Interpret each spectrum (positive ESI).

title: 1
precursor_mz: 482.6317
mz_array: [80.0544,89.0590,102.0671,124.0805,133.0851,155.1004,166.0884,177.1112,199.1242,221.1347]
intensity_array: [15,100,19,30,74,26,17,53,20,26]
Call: Low-mass fragments fit 89.0590 C4H9O2+. Possible markers: 89.0590 (polyethylene glycol unit). Retention time: 3.8 min.

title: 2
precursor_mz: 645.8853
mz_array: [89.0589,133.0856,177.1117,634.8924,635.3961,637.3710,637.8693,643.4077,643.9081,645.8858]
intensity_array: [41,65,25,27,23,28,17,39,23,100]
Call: Low-mass fragments fit 89.0589 C4H9O2+. Possible markers: 89.0589 (polyethylene glycol unit). Retention time: 3.6 min.

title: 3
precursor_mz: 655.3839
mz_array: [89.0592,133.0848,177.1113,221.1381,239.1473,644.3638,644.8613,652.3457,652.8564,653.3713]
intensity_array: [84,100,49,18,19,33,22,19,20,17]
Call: Low-mass fragments fit 89.0592 C4H9O2+. Possible markers: 89.0592 (polyethylene glycol unit). Retention time: 3.4 min.

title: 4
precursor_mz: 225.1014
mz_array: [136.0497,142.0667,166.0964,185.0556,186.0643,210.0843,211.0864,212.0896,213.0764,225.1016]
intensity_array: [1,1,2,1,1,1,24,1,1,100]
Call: Best ion formula, uncertain: C14H13N2O+. Estimated probability 0.68. Retention time: 3.6 min.
Peak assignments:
- 225.1016 C14H13N2O+ (precursor)
- 211.0864 C13H11N2O+

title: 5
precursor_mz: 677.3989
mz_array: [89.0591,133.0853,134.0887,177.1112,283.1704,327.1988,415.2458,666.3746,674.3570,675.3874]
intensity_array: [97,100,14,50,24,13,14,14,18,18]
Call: Low-mass fragments fit 89.0591 C4H9O2+. Possible markers: 89.0591 (polyethylene glycol unit). Retention time: 3.5 min.

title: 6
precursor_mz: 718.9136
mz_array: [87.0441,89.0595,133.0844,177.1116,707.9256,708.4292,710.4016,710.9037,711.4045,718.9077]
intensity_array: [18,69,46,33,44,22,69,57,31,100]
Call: Low-mass fragments fit 89.0595 C4H9O2+, 87.0441 C4H7O2+. Possible markers: 89.0595 (polyethylene glycol unit). Retention time: 3.5 min.

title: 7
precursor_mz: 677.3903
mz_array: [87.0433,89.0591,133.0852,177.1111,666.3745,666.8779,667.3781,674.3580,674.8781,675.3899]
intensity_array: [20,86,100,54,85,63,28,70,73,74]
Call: Low-mass fragments fit 89.0591 C4H9O2+, 87.0433 C4H7O2+. Possible markers: 89.0591 (polyethylene glycol unit). Retention time: 3.5 min.

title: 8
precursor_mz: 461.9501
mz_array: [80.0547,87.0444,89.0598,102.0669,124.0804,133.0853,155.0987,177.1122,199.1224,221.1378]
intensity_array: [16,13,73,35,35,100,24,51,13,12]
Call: Low-mass fragments fit 89.0598 C4H9O2+, 87.0444 C4H7O2+. Possible markers: 89.0598 (polyethylene glycol unit). Retention time: 3.7 min.

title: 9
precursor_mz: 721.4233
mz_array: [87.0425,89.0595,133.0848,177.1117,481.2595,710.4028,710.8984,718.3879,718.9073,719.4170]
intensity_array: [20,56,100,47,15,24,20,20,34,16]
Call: Low-mass fragments fit 89.0595 C4H9O2+, 87.0425 C4H7O2+. Possible markers: 89.0595 (polyethylene glycol unit). Retention time: 3.5 min.

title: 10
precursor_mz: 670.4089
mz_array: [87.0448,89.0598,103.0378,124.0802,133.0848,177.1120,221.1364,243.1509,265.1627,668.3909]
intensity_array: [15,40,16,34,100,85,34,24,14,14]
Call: Low-mass fragments fit 103.0378 C4H7O3+, 89.0598 C4H9O2+, 87.0448 C4H7O2+. Possible markers: 89.0598 (polyethylene glycol unit). Retention time: 3.7 min.

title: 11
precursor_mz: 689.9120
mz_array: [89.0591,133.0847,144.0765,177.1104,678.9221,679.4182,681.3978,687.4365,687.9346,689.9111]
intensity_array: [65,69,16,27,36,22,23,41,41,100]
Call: Low-mass fragments fit 89.0591 C4H9O2+. Possible markers: 89.0591 (polyethylene glycol unit). Retention time: 3.7 min.

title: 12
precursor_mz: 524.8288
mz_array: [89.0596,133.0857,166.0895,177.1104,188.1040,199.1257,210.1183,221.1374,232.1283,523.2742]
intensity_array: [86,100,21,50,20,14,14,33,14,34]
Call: Low-mass fragments fit 89.0596 C4H9O2+. Possible markers: 89.0596 (polyethylene glycol unit). Retention time: 3.5 min.

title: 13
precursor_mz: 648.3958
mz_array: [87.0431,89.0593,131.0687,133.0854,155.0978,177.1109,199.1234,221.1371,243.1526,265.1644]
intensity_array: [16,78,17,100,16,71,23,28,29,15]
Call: Best ion formula, uncertain: C32H58NO12+. This scan alone may not settle the call. Estimated probability 0.80. Retention time: 3.7 min.
Peak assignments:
- 265.1644 C12H25O6+
- 221.1371 C10H21O5+
- 177.1109 C8H17O4+
- 133.0854 C6H13O3+
- 131.0687 C6H11O3+
- 89.0593 C4H9O2+
- 87.0431 C4H7O2+

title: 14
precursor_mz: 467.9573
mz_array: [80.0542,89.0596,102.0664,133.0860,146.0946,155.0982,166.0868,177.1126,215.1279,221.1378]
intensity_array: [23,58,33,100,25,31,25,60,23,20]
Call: Low-mass fragments fit 89.0596 C4H9O2+. Possible markers: 89.0596 (polyethylene glycol unit). Retention time: 3.7 min.

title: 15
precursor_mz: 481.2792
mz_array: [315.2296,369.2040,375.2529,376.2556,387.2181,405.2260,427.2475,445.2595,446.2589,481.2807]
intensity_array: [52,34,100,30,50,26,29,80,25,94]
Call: Ion C26H41O8+, likely [M+H]+ of C26H40O8; structure open. Estimated probability 0.79. Retention time: 3.7 min.
Peak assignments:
- 481.2807 C26H41O8+ (precursor)
- 445.2595 C26H37O6+
- 427.2475 C26H35O5+
- 405.2260 C23H33O6+
- 375.2529 C23H35O4+
- 369.2040 C23H29O4+
- 315.2296 C21H31O2+

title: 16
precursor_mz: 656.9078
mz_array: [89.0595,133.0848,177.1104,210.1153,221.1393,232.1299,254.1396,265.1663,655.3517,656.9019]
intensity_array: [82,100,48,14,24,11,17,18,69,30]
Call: Low-mass fragments fit 89.0595 C4H9O2+. Possible markers: 89.0595 (polyethylene glycol unit). Retention time: 3.7 min.

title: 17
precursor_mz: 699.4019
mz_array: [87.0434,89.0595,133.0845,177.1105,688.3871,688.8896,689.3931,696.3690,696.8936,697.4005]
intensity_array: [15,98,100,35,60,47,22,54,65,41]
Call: Low-mass fragments fit 89.0595 C4H9O2+, 87.0434 C4H7O2+. Possible markers: 89.0595 (polyethylene glycol unit). Retention time: 3.5 min.

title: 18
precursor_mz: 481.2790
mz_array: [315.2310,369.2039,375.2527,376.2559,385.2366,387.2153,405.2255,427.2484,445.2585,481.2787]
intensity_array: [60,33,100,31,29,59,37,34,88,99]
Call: Ion C26H41O8+, likely [M+H]+ of C26H40O8; structure open. Estimated probability 0.79. Retention time: 3.7 min.
Peak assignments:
- 481.2787 C26H41O8+ (precursor)
- 445.2585 C26H37O6+
- 427.2484 C26H35O5+
- 405.2255 C23H33O6+
- 387.2153 C23H31O5+
- 385.2366 C24H33O4+
- 375.2527 C23H35O4+
- 369.2039 C23H29O4+
- 315.2310 C21H31O2+

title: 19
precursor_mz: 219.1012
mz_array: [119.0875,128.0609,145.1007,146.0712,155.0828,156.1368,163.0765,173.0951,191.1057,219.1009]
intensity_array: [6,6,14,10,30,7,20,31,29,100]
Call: Ion C13H15O3+, likely [M+H]+ of C13H14O3; structure open. This scan alone may not settle the call. Estimated probability 0.92. Retention time: 3.6 min.
Possible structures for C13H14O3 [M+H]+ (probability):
- 2-(2-methyl-3-oxo-1,2-dihydroinden-5-yl)propanoic acid, CC1Cc2ccc(C(C)C(=O)O)cc2C1=O: 0.11
- something else: 0.89
Peak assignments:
- 219.1009 C13H15O3+ (precursor)
- 191.1057 C12H15O2+
- 173.0951 C12H13O+
- 145.1007 C11H13+

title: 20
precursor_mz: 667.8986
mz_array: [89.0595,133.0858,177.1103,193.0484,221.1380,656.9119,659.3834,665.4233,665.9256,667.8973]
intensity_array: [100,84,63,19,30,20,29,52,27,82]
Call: Low-mass fragments fit 89.0595 C4H9O2+. Possible markers: 89.0595 (polyethylene glycol unit). Retention time: 3.7 min.

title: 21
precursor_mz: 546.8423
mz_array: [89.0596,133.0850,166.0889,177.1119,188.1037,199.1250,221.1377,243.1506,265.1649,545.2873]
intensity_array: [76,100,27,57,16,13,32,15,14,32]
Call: Low-mass fragments fit 89.0596 C4H9O2+. Possible markers: 89.0596 (polyethylene glycol unit). Retention time: 3.5 min.

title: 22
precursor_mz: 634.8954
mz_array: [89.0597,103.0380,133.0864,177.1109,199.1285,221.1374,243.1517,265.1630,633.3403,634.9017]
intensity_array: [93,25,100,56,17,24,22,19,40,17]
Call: Low-mass fragments fit 103.0380 C4H7O3+, 89.0597 C4H9O2+. Possible markers: 89.0597 (polyethylene glycol unit). Retention time: 3.7 min.

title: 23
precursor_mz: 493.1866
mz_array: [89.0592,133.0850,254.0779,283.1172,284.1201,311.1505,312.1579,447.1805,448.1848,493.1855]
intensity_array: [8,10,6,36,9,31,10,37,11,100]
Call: Precursor loses CH2O2 to 447.1805. Low-mass fragments fit 89.0592 C4H9O2+. Possible markers: 89.0592 (polyethylene glycol unit). Retention time: 3.5 min.

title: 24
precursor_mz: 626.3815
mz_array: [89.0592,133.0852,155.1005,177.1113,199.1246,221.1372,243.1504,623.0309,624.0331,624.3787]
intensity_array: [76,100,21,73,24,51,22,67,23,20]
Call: Low-mass fragments fit 89.0592 C4H9O2+. Possible markers: 89.0592 (polyethylene glycol unit). Retention time: 3.6 min.

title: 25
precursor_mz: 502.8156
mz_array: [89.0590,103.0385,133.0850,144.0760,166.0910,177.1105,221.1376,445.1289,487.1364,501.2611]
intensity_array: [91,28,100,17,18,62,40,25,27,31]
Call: Low-mass fragments fit 103.0385 C4H7O3+, 89.0590 C4H9O2+. Possible markers: 89.0590 (polyethylene glycol unit). Retention time: 3.4 min.

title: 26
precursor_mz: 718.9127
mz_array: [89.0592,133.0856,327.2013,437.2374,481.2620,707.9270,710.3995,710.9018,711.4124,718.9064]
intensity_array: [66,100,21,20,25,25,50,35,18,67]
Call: Low-mass fragments fit 89.0592 C4H9O2+. Possible markers: 89.0592 (polyethylene glycol unit). Retention time: 3.5 min.

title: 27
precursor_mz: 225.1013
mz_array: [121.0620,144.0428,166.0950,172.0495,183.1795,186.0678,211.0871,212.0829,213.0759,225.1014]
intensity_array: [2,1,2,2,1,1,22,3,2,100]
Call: Ranked ion formulas (unconfirmed): C14H13N2O+ (score 0.89, explains 40%). If right, neutral C14H12N2O, [M+H]+. Assuming C14H13N2O+: assigned ions: 211.0871 C13H11N2O+, 144.0428 C9H6NO+. Retention time: 3.5 min.

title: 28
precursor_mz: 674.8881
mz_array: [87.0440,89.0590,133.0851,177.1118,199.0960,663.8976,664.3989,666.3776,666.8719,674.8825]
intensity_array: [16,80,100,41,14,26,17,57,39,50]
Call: Low-mass fragments fit 89.0590 C4H9O2+, 87.0440 C4H7O2+. Possible markers: 89.0590 (polyethylene glycol unit). Retention time: 3.5 min.

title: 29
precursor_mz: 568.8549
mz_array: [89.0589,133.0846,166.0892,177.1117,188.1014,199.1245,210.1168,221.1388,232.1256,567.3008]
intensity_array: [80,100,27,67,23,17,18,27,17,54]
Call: Low-mass fragments fit 89.0589 C4H9O2+. Possible markers: 89.0589 (polyethylene glycol unit). Retention time: 3.6 min.

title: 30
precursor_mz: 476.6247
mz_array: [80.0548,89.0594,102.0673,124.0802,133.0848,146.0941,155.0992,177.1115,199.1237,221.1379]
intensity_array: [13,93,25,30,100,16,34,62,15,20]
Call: Low-mass fragments fit 89.0594 C4H9O2+. Possible markers: 89.0594 (polyethylene glycol unit). Retention time: 3.8 min.

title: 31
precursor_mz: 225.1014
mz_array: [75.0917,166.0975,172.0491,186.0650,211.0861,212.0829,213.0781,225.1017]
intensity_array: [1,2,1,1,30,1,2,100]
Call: Ranked ion formulas (unconfirmed): C14H13N2O+ (score 0.71, explains 40%). If right, neutral C14H12N2O, [M+H]+. Retention time: 3.5 min.

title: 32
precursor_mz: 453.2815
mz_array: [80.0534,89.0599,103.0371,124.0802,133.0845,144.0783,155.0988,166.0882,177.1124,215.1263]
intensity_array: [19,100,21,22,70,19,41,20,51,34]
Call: Low-mass fragments fit 103.0371 C4H7O3+, 89.0599 C4H9O2+. Possible markers: 89.0599 (polyethylene glycol unit). Retention time: 3.7 min.

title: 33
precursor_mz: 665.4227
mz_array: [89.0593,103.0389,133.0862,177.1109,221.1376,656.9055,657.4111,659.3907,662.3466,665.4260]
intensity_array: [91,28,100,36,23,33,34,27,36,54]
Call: Best ion formula, uncertain: C32H66KO11+. This scan alone may not settle the call. Estimated probability 0.71. Retention time: 3.7 min.
Possible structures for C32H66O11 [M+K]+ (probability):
- CCCCCCCCCCCCOCCOCCOCCOCCOCCOCCOCCOCCOCCOCCO: 0.24
- something else: 0.76
Peak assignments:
- 665.4260 C32H66KO11+ (precursor)
- 221.1376 C10H21O5+
- 177.1109 C8H17O4+
- 133.0862 C6H13O3+
- 103.0389 C4H7O3+
- 89.0593 C4H9O2+

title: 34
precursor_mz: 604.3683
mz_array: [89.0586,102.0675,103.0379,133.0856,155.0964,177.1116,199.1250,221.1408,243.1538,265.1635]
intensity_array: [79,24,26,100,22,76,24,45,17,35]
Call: Best ion formula, uncertain: C30H54NO11+. This scan alone may not settle the call. Estimated probability 0.85. Retention time: 3.6 min.
Peak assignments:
- 265.1635 C12H25O6+
- 177.1116 C8H17O4+
- 133.0856 C6H13O3+
- 103.0379 C4H7O3+
- 89.0586 C4H9O2+

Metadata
Species: Homo sapiens
Instrument: maXis impact HD
Extract: 90% ethanol-water
Method: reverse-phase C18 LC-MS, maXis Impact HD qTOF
Material: stool (fecal swab)
Title: American Gut Phase 1 - Metabolomics
